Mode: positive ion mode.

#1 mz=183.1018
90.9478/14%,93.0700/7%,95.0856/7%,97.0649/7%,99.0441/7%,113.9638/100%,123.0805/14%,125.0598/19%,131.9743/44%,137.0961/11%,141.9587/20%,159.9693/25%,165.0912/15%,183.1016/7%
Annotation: Mass differences fit H2O to 165.0912, CH2O2 to 137.0961. Ion formula probably C10H15O3+. Some main peaks are unassigned, so the spectrum may be mixed. It comes off at 0.5 min.

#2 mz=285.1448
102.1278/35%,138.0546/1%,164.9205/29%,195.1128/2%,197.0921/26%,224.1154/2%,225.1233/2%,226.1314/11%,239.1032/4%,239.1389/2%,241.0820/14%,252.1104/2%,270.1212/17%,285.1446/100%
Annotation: Mass differences fit C2H6O to 239.1032. Likely Palythene, CC=CNC1=C(OC)C(=NCC(=O)O)CC(O)(CO)C1 (C13H20N2O5, [M+H]+). Likely class: Carboxylic acids and derivatives. Estimated probability 0.72. It comes off at 0.7 min.
Ranked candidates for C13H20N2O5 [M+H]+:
Palythene, CC=CNC1=C(OC)C(=NCC(=O)O)CC(O)(CO)C1, p=72%
other, p=28%

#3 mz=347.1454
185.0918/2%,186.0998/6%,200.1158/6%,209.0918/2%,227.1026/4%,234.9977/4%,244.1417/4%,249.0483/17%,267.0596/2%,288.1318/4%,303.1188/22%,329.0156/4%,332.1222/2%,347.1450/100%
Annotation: Likely Porphyra-334, COC1=C(NC(C(=O)O)C(C)O)CC(O)(CO)CC1=NCC(=O)O (C14H22N2O8, [M+H]+). Likely class: Carboxylic acids and derivatives. Estimated probability 0.74. It comes off at 0.7 min.
Ranked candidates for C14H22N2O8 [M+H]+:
Porphyra-334, COC1=C(NC(C(=O)O)C(C)O)CC(O)(CO)CC1=NCC(=O)O, p=74%
other, p=26%

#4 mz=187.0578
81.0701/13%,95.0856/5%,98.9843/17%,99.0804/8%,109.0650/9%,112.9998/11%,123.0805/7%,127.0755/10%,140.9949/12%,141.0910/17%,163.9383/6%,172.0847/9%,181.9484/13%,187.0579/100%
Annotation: Ion formula probably C6H12NaO5+. It comes off at 0.8 min.

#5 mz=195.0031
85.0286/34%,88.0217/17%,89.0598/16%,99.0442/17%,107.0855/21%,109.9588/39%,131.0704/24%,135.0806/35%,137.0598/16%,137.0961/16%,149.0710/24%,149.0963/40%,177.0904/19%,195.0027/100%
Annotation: No formula scored well. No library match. It comes off at 0.8 min.

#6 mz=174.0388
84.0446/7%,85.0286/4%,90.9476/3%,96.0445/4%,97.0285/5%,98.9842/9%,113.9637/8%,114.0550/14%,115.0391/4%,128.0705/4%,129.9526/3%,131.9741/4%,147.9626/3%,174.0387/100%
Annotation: The ion is C5H5N5NaO+. Another ion of the same compound would help confirm this. It comes off at 0.9 min.

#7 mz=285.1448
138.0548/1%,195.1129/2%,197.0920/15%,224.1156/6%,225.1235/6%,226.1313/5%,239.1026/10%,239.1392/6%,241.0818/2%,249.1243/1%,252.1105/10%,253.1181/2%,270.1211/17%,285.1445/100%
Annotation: Mass differences fit CH2O2 to 239.1392, C2H6O to 239.1026, C2H4O2 to 225.1235. Likely Palythene, CC=CNC1=C(OC)C(=NCC(=O)O)CC(O)(CO)C1 (C13H20N2O5, [M+H]+). Likely class: Carboxylic acids and derivatives. Estimated probability 0.76. It comes off at 0.9 min.
Ranked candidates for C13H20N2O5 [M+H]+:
Palythene, CC=CNC1=C(OC)C(=NCC(=O)O)CC(O)(CO)C1, p=76%
other, p=24%

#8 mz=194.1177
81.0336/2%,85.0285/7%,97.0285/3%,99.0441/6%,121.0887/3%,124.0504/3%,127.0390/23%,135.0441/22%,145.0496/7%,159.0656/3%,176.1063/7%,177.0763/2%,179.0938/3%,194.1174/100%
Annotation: Mass differences fit H2O to 176.1063, C3H9N to 135.0441. By mass alone: 124.0504 C5H6N3O+, 99.0441 C5H7O2+, 97.0285 C5H5O2+, 85.0285 C4H5O2+, 81.0336 C5H5O+. No formula scored well. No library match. It comes off at 1.1 min.

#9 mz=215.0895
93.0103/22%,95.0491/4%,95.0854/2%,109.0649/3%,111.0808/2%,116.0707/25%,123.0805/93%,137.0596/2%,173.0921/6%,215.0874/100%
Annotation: By mass alone: 173.0921 C7H13N2O3+. No formula scored well. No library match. It comes off at 1.2 min.

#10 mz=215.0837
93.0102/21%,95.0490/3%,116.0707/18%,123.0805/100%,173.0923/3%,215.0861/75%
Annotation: By mass alone: 116.0707 C5H10NO2+. No formula scored well. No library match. It comes off at 1.3 min.

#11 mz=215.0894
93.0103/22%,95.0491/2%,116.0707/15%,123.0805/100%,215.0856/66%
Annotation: No formula scored well. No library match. It comes off at 1.3 min.

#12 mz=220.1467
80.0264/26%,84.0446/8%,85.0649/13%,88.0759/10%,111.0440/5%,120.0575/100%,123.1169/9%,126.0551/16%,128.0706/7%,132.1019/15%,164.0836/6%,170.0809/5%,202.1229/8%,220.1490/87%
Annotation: By mass alone: 88.0759 C4H10NO+, 85.0649 C5H9O+. No formula scored well. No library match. It comes off at 1.3 min.

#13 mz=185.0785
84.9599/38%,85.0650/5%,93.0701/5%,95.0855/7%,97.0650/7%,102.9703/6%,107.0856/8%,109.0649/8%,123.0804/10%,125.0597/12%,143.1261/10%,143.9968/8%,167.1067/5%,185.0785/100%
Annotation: By mass alone: 85.0650 C5H9O+. No formula scored well. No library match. It comes off at 1.3 min.

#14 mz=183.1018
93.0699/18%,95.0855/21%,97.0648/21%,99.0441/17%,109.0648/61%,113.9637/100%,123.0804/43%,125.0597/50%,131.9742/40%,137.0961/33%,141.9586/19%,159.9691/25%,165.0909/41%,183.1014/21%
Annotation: Mass differences fit H2O to 165.0909, CH2O2 to 137.0961. Likely formula C10H14O3 ([M+H]+, ion C10H15O3+). Estimated probability 0.82. It comes off at 1.3 min.

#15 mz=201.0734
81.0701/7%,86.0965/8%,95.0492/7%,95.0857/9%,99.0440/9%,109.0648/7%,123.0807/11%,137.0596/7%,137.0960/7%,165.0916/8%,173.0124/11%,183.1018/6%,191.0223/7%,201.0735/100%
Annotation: No formula scored well. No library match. It comes off at 1.3 min.

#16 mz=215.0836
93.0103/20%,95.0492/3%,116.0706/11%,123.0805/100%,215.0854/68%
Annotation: By mass alone: 116.0706 C5H10NO2+. No formula scored well. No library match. It comes off at 1.4 min.

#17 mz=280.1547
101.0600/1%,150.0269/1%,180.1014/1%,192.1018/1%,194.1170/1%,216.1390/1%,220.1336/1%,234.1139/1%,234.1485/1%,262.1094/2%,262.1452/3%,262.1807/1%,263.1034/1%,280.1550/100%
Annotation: Mass differences fit CH2O2 to 234.1485, C2H4O2 to 220.1336, CH2O2 + H2O to 216.1390. The ion is C15H22NO4+. Estimated probability 0.99. It comes off at 1.4 min.

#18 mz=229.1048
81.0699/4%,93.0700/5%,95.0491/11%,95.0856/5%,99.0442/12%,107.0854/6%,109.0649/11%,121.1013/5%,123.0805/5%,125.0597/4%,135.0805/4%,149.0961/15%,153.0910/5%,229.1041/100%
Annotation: Ion formula probably C9H18NaO5+. Another ion of the same compound would help confirm this. Estimated probability 0.85. It comes off at 1.4 min.

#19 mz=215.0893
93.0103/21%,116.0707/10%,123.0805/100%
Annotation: No formula scored well. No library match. It comes off at 1.4 min.

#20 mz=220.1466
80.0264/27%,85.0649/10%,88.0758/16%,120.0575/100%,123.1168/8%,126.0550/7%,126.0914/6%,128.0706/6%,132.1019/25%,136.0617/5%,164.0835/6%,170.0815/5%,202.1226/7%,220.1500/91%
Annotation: By mass alone: 88.0758 C4H10NO+, 85.0649 C5H9O+. No formula scored well. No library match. It comes off at 1.4 min.

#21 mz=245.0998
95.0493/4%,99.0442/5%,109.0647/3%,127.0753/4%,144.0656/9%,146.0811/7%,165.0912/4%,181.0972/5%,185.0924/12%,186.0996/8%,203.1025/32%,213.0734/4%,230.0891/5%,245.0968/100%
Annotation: Mass differences fit CH4O to 213.0734. By mass alone: 109.0647 C7H9O+, 95.0493 C6H7O+. No formula scored well. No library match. It comes off at 1.5 min.

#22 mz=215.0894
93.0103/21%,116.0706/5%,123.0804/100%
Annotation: Candidate ion formulas, none certain: C8H16NaO5+ (65% of fragment height). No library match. It comes off at 1.5 min.

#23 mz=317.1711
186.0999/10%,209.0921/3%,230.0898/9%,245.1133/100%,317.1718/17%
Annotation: Likely formula C14H24N2O6 ([M+H]+, ion C14H25N2O6+). Likely class: Carboxylic acids and derivatives. Estimated probability 0.73. It comes off at 1.5 min.

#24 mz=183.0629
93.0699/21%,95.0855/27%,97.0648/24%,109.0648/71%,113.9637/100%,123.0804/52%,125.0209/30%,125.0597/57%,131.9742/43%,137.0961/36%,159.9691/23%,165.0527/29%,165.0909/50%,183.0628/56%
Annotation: Mass differences fit H2O to 165.0527. Likely formula C7H12O4 ([M+Na]+, ion C7H12NaO4+). Some main peaks are unassigned, so the spectrum may be mixed. It comes off at 1.5 min.

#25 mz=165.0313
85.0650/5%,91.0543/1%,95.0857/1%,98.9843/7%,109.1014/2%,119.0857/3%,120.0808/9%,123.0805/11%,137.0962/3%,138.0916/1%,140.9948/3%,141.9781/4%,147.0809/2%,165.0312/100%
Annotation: Mass differences fit HPO3 to 85.0650. By mass alone: 85.0650 C5H9O+. No formula scored well. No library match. It comes off at 1.5 min.

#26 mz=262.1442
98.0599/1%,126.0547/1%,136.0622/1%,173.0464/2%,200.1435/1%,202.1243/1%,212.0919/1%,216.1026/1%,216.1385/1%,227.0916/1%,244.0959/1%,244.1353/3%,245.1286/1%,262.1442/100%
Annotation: Mass differences fit CH2O2 to 216.1385, C2H6O to 216.1026. Ion formula probably C15H20NO3+. Estimated probability 0.83. It comes off at 1.5 min.

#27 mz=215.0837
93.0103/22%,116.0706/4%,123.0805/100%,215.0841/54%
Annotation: Candidate ion formulas, none certain: C12H16KO+ (82% of fragment height). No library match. It comes off at 1.6 min.

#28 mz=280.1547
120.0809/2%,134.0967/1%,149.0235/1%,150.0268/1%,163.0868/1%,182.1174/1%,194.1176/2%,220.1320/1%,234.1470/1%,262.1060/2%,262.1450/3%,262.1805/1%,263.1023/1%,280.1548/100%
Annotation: Mass differences fit H2O to 262.1450, C6H10O4 to 134.0967. The ion is C15H22NO4+. It comes off at 1.6 min.

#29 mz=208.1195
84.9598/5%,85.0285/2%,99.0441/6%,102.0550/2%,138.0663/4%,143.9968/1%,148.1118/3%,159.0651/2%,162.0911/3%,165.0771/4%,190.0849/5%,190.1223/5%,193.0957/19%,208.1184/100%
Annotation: Ion formula probably C9H14N5O+. Estimated probability 0.88. It comes off at 1.6 min.
Ranked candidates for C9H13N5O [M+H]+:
2-(dimethylamino)-3,7-dimethylpurin-6-one, CN(C)c1nc(=O)c2c(ncn2C)n1C, p=9%
2-(dimethylamino)-1,9-dimethylpurin-6-one, CN(C)c1nc2c(ncn2C)c(=O)n1C, p=6%
other, p=85%

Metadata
Source given for the study: environmental samples
Mass spectrometer: Q Exactive
Preparation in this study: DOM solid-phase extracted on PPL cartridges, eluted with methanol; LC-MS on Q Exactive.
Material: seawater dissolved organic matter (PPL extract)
Extract: PPL solid-phase extraction, methanol
Setting: water depth 2 m
Title: DOM - Patagonia Fjord
Repository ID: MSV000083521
